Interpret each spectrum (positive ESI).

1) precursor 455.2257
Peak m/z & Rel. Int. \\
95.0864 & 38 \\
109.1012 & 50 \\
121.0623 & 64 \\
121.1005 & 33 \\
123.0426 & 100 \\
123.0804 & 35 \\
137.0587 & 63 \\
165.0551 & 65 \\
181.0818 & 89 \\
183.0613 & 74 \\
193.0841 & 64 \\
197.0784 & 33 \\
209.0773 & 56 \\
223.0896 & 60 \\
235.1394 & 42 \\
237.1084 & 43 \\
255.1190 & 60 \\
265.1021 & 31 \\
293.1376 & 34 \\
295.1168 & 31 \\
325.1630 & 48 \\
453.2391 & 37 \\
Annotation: Ion formula probably C21H36NaO9+. This spectrum alone may not be enough to confirm it. tR 7.9 min.
Annotated peaks: 95.0864 = C7H11+ | 109.1012 = C8H13+ | 121.1005 = C9H13+ | 123.0804 = C8H11O+ | 165.0551 = C9H9O3+ | 183.0613 = C7H12NaO4+ | 293.1376 = C14H22NaO5+ | 295.1168 = C13H20NaO6+

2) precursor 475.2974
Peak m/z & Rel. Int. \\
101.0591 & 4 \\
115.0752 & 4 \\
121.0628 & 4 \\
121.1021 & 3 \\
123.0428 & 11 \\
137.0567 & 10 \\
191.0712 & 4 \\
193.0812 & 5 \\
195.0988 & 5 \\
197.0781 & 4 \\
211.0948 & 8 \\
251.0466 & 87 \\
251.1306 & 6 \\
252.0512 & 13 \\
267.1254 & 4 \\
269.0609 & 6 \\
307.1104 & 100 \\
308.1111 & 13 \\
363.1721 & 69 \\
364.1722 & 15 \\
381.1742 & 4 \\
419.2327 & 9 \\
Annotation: C28H44O4P+; most likely C28H43O4P as [M+H]+. No structure assigned. Class: Organic phosphoric acids and derivatives. tR 8.0 min.
Annotated peaks: 251.0466 = C12H12O4P+ | 307.1104 = C16H20O4P+ | 363.1721 = C20H28O4P+ | 419.2327 = C24H36O4P+
Chance of each structure for C28H43O4P [M+H]+: bis(2,4-ditert-butylphenyl) hydrogen phosphate, CC(C)(C)c1ccc(OP(=O)(O)Oc2ccc(C(C)(C)C)cc2C(C)(C)C)c(C(C)(C)C)c1 (30%) | bis(2,6-ditert-butylphenyl) hydrogen phosphate, CC(C)(C)c1cccc(C(C)(C)C)c1OP(=O)(O)Oc1c(C(C)(C)C)cccc1C(C)(C)C (7%) | CC(C)(C)CC(C)(C)c1ccc(OP(=O)(O)Oc2ccc(C(C)(C)CC(C)(C)C)cc2)cc1 (4%) | bis(3,5-ditert-butylphenyl) hydrogen phosphate, CC(C)(C)c1cc(OP(=O)(O)Oc2cc(C(C)(C)C)cc(C(C)(C)C)c2)cc(C(C)(C)C)c1 (3%) | not listed (56%)

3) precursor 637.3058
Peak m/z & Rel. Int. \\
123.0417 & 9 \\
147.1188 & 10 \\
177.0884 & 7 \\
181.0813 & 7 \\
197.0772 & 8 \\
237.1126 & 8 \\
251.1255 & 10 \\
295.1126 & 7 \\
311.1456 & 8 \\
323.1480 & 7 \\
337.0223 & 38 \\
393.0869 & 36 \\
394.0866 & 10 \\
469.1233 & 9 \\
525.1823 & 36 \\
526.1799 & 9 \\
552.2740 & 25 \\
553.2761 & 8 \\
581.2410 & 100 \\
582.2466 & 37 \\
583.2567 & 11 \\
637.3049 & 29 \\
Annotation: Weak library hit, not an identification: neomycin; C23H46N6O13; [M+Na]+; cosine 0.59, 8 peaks. Losses from the precursor: C4H8 to 581.2410. tR 8.2 min.

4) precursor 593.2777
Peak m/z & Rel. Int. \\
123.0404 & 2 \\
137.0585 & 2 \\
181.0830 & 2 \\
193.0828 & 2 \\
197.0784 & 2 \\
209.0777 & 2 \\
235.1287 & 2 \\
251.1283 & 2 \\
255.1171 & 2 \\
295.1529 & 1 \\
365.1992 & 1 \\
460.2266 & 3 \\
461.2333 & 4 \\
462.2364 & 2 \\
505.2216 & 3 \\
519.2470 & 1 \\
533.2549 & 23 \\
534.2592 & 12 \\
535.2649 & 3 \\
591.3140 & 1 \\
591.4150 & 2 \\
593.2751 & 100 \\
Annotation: Losses from the precursor: C2H4O2 to 533.2549, C5H8O4 to 461.2333. tR 8.2 min.

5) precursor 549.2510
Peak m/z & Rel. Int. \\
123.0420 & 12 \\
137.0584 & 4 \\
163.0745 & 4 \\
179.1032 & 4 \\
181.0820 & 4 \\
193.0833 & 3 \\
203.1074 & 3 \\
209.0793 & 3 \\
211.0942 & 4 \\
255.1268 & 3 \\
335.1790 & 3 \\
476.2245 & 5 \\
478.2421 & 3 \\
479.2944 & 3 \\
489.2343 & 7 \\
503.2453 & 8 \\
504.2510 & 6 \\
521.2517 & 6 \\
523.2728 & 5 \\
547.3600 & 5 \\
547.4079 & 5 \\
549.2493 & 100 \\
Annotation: Losses from the precursor: CH2O2 to 503.2453. tR 8.3 min.

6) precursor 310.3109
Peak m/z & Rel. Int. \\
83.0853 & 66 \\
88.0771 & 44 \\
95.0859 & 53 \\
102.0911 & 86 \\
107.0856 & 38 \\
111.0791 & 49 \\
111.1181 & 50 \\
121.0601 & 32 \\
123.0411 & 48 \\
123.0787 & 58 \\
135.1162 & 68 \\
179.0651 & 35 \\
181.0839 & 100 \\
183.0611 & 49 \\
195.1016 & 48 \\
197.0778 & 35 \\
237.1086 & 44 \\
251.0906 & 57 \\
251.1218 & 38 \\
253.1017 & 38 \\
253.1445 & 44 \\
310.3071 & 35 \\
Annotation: Ion formula probably C20H40NO+. This scan alone may not settle the call. Much of the strong signal is not assigned to this ion. tR 9.2 min.

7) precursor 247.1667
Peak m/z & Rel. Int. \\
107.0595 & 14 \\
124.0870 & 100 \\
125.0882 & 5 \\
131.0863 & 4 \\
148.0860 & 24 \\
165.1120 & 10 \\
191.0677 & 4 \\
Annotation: Ion formula probably C12H19N6+. tR 9.2 min.
Annotated peaks: 107.0595 = C6H7N2+ | 124.0870 = C6H10N3+ | 148.0860 = C8H10N3+ | 165.1120 = C8H13N4+

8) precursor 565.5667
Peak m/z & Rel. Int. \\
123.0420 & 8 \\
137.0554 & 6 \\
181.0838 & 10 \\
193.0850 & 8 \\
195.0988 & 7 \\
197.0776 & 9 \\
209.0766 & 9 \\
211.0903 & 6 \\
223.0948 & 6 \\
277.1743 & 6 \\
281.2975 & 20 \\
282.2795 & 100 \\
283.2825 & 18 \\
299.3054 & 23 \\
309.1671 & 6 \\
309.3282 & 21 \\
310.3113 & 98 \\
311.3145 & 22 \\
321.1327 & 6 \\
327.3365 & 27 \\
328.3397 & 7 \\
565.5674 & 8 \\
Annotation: Ion formula probably C36H73N2O2+. This scan alone may not settle the call. tR 9.2 min.
Annotated peaks: 282.2795 = C18H36NO+ | 299.3054 = C18H39N2O+ | 309.3282 = C20H41N2+ | 310.3113 = C20H40NO+ | 327.3365 = C20H43N2O+ | 565.5674 = C36H73N2O2+ (precursor)
Chance of each structure for C36H72N2O2 [M+H]+: N-[2-(hexadecanoylamino)ethyl]octadecanamide, CCCCCCCCCCCCCCCCCC(=O)NCCNC(=O)CCCCCCCCCCCCCCC (14%) | N-[4-(hexadecanoylamino)butyl]hexadecanamide, CCCCCCCCCCCCCCCC(=O)NCCCCNC(=O)CCCCCCCCCCCCCCC (7%) | not listed (79%)

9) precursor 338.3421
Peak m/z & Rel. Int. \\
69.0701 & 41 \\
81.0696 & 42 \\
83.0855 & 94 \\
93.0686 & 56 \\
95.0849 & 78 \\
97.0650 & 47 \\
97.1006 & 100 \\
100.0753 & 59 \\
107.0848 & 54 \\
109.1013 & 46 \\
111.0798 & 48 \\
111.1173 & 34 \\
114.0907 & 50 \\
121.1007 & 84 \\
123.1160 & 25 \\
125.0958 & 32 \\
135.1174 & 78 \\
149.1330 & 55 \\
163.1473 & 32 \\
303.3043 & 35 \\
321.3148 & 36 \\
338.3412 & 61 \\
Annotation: C22H44NO+; most likely C22H43NO as [M+H]+. No structure assigned. tR 9.6 min.
Annotated peaks: 69.0701 = C5H9+ | 81.0696 = C6H9+ | 83.0855 = C6H11+ | 93.0686 = C7H9+ | 95.0849 = C7H11+ | 97.0650 = C6H9O+ | 97.1006 = C7H13+ | 100.0753 = C5H10NO+ | 107.0848 = C8H11+ | 109.1013 = C8H13+ | 111.0798 = C7H11O+ | 111.1173 = C8H15+ | 114.0907 = C6H12NO+ | 121.1007 = C9H13+ | 123.1160 = C9H15+ | 125.0958 = C8H13O+ | 135.1174 = C10H15+ | 149.1330 = C11H17+ | 163.1473 = C12H19+ | 303.3043 = C22H39+ | 321.3148 = C22H41O+ | 338.3412 = C22H44NO+ (precursor)

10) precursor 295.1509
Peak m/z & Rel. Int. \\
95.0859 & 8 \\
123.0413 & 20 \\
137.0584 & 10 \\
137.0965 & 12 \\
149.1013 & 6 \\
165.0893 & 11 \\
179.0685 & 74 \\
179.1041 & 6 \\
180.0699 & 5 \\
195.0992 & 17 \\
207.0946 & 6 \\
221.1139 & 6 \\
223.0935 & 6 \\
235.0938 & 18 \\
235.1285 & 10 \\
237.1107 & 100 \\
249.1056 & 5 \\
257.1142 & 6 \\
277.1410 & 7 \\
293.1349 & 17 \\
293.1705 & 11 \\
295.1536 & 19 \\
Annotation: Ion formula probably C14H24NaO5+. tR 9.6 min.
Annotated peaks: 95.0859 = C7H11+ | 137.0965 = C9H13O+ | 165.0893 = C8H14NaO2+ | 179.1041 = C9H16NaO2+ | 221.1139 = C11H18NaO3+ | 223.0935 = C10H16NaO4+ | 235.0938 = C11H16NaO4+ | 277.1410 = C14H22NaO4+
Chance of each structure for C14H24O5 [M+Na]+: 1,2-bis[(4S)-2,2-dimethyl-1,3-dioxolan-4-yl]but-3-en-2-ol, C=CC(O)(CC1COC(C)(C)O1)C1COC(C)(C)O1 (16%) | not listed (84%)

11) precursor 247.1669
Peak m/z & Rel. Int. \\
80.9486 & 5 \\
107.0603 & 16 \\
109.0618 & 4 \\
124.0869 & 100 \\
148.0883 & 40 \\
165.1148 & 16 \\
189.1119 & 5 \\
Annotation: Ion formula probably C12H19N6+. tR 9.9 min.
Annotated peaks: 107.0603 = C6H7N2+ | 124.0869 = C6H10N3+ | 189.1119 = C10H13N4+

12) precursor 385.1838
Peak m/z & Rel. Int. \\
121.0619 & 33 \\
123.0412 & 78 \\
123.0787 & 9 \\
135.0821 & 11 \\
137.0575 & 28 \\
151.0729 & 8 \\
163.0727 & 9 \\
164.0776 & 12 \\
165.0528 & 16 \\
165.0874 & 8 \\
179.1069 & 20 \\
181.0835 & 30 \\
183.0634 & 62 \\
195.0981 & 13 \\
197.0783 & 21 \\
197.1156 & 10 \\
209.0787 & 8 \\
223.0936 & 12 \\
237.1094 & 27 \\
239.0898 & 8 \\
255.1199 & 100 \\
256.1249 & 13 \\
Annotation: Ion formula probably C17H30NaO8+. tR 9.9 min.
Annotated peaks: 123.0787 = C6H12NaO+ | 151.0729 = C7H12NaO2+ | 163.0727 = C8H12NaO2+ | 165.0528 = C7H10NaO3+ | 165.0874 = C8H14NaO2+ | 179.1069 = C11H15O2+ | 183.0634 = C7H12NaO4+ | 223.0936 = C10H16NaO4+ | 239.0898 = C10H16NaO5+

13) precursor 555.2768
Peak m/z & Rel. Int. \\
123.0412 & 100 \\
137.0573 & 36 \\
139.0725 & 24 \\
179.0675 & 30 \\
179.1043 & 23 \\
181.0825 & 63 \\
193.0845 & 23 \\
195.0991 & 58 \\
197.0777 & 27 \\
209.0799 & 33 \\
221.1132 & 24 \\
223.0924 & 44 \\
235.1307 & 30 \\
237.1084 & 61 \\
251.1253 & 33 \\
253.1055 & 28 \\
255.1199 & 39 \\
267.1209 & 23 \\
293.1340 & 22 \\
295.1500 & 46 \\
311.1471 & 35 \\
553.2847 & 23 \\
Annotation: Candidate ion formulas, none certain: C26H44NaO11+ 0.12. tR 10.0 min.

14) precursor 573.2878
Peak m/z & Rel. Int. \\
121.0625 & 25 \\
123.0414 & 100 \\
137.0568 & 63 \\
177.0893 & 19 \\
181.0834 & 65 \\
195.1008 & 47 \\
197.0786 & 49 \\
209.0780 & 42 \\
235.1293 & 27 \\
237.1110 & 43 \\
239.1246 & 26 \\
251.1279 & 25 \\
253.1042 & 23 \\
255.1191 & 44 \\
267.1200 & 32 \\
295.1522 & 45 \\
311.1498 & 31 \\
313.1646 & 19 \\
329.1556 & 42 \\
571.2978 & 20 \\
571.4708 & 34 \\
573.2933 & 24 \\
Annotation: Candidate ion formulas, none certain: C26H46NaO12+ 0.10. tR 10.0 min.

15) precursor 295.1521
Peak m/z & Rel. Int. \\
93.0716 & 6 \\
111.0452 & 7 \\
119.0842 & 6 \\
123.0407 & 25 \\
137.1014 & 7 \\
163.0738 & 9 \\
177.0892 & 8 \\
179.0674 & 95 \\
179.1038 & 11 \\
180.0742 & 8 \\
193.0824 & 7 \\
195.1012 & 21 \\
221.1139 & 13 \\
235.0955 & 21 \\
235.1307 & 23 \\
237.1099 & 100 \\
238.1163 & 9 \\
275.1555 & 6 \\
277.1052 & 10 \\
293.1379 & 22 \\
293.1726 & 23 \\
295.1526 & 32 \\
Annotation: Ion formula probably C14H24NaO5+. tR 10.2 min.
Annotated peaks: 111.0452 = C6H7O2+ | 163.0738 = C8H12NaO2+ | 177.0892 = C9H14NaO2+ | 179.1038 = C9H16NaO2+ | 221.1139 = C11H18NaO3+ | 235.0955 = C11H16NaO4+
Chance of each structure for C14H24O5 [M+Na]+: 1,2-bis[(4S)-2,2-dimethyl-1,3-dioxolan-4-yl]but-3-en-2-ol, C=CC(O)(CC1COC(C)(C)O1)C1COC(C)(C)O1 (16%) | not listed (84%)

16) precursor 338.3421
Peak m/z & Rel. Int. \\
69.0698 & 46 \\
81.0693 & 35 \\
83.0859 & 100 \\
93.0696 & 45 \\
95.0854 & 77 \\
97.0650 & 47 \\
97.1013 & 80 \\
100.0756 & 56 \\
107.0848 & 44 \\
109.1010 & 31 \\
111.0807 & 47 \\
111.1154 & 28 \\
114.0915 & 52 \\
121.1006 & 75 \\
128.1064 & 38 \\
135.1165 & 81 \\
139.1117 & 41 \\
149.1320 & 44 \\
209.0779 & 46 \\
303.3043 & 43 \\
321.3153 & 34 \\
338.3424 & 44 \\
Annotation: C22H44NO+; most likely C22H43NO as [M+H]+. No structure assigned. Class: Fatty Acyls. tR 10.2 min.
Annotated peaks: 69.0698 = C5H9+ | 81.0693 = C6H9+ | 83.0859 = C6H11+ | 93.0696 = C7H9+ | 95.0854 = C7H11+ | 97.0650 = C6H9O+ | 97.1013 = C7H13+ | 100.0756 = C5H10NO+ | 107.0848 = C8H11+ | 109.1010 = C8H13+ | 111.0807 = C7H11O+ | 111.1154 = C8H15+ | 114.0915 = C6H12NO+ | 121.1006 = C9H13+ | 128.1064 = C7H14NO+ | 135.1165 = C10H15+ | 139.1117 = C9H15O+ | 149.1320 = C11H17+ | 303.3043 = C22H39+ | 321.3153 = C22H41O+ | 338.3424 = C22H44NO+ (precursor)

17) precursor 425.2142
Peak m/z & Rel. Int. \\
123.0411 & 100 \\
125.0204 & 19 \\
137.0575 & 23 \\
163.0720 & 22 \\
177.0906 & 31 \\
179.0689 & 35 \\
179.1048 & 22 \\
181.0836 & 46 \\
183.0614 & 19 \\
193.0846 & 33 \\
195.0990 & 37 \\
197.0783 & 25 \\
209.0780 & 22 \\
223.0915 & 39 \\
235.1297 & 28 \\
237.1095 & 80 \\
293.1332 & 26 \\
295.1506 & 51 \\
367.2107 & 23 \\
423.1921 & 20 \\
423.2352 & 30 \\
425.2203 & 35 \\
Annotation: C20H34NaO8+; most likely C20H34O8 as [M+Na]+. No structure assigned. tR 10.2 min.
Annotated peaks: 125.0204 = C4H6NaO3+ | 163.0720 = C8H12NaO2+ | 177.0906 = C11H13O2+ | 179.1048 = C9H16NaO2+ | 183.0614 = C7H12NaO4+

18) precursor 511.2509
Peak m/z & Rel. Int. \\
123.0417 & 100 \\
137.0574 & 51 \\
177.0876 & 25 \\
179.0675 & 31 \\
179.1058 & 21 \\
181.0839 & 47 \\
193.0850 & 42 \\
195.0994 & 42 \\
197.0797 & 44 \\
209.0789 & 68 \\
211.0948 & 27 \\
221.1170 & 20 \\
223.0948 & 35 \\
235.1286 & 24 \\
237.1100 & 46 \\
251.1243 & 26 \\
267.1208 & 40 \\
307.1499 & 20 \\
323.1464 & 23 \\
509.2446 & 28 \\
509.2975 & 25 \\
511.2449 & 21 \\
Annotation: Candidate ion formulas, none certain: C24H40NaO10+ 0.13. tR 10.3 min.

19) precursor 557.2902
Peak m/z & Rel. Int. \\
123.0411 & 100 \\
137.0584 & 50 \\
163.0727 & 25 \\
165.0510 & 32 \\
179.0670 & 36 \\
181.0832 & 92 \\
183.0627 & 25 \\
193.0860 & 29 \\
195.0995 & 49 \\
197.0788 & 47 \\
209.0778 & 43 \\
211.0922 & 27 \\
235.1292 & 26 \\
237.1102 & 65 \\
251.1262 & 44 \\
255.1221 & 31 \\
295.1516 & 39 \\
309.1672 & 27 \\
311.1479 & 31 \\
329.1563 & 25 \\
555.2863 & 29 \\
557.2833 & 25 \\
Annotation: Candidate ion formulas, none certain: C26H46NaO11+ 0.08. tR 10.3 min.

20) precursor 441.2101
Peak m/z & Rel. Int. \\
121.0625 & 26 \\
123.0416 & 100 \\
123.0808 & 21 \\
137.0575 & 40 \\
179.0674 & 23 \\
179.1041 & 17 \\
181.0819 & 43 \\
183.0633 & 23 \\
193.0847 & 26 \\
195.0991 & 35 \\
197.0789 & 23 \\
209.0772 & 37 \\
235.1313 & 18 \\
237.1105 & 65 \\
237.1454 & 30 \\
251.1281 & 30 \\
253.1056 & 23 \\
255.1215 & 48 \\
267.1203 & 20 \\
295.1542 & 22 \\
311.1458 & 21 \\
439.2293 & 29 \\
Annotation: Candidate ion formulas, none certain: C20H34NaO9+ 0.10. tR 10.3 min.

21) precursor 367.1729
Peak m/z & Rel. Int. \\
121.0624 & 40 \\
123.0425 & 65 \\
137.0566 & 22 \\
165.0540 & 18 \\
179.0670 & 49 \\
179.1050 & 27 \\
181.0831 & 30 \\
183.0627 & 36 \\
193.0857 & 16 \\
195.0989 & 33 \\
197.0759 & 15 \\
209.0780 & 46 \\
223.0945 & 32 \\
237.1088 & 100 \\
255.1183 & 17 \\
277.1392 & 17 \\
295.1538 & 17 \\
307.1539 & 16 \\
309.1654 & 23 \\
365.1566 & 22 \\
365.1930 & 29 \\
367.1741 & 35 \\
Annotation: C17H28NaO7+; most likely C17H28O7 as [M+Na]+. No structure assigned. This scan alone may not settle the call. tR 10.4 min.
Annotated peaks: 165.0540 = C9H9O3+ | 179.1050 = C9H16NaO2+ | 183.0627 = C7H12NaO4+ | 277.1392 = C14H22NaO4+ | 307.1539 = C17H23O5+ | 309.1654 = C15H26NaO5+ | 367.1741 = C17H28NaO7+ (precursor)

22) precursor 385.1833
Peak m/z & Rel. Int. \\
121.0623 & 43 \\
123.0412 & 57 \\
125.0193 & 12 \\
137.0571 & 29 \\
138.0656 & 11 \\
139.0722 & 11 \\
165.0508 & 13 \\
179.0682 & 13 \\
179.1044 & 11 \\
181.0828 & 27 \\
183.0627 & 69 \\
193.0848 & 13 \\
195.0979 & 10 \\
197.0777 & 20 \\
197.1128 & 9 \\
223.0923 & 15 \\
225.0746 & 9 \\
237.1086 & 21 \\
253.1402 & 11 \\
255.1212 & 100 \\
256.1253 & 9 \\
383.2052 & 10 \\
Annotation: Ion formula probably C17H30NaO8+. tR 10.5 min.
Annotated peaks: 139.0722 = C6H12NaO2+ | 165.0508 = C7H10NaO3+ | 179.1044 = C9H16NaO2+ | 183.0627 = C7H12NaO4+ | 223.0923 = C10H16NaO4+ | 225.0746 = C9H14NaO5+ | 253.1402 = C12H22NaO4+

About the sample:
Species: Ceratotherium simum simum
Mass spectrometer: maXis
Preparation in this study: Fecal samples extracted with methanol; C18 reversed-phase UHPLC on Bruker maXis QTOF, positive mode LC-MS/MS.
Run details: extract: methanol; material: feces; method: C18 UHPLC, Bruker maXis QTOF, positive mode
Dataset: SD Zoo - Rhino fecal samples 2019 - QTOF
